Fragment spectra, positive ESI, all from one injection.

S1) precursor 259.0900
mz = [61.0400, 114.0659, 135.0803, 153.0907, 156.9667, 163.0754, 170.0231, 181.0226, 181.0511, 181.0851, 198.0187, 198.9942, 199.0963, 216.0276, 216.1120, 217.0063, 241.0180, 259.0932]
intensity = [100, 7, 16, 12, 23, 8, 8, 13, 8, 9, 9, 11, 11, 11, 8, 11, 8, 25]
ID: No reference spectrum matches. No formula scored well. By mass alone: 114.0659 C4H8N3O+. tR 8 s.

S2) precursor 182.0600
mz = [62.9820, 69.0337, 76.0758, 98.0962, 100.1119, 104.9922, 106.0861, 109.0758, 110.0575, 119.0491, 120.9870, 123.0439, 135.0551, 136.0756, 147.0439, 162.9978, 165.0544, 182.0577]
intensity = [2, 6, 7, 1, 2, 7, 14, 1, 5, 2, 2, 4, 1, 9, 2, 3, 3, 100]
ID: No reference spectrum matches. No formula scored well. By mass alone: 109.0758 C6H9N2+, 106.0861 C4H12NO2+, 76.0758 C3H10NO+. tR 18 s.

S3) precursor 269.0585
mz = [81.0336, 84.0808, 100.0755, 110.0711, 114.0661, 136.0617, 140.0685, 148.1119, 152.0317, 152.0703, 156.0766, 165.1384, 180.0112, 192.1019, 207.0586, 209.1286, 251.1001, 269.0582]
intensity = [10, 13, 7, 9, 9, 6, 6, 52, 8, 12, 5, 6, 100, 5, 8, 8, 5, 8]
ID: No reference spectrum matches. No formula scored well. By mass alone: 152.0703 C8H10NO2+, 100.0755 C5H10NO+, 84.0808 C5H10N+, 81.0336 C5H5O+. tR 29 s.

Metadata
Sample origin: Homo sapiens
Mass spectrometer: Q Exactive
Preparation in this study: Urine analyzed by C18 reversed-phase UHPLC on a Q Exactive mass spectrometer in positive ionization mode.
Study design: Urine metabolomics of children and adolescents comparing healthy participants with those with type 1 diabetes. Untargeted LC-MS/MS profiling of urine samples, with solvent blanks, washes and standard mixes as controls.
Material: urine
Method: C18 RP-UHPLC positive mode, Q Exactive
Clinical group: healthy
Project: SEED Grants - - Urine
MassIVE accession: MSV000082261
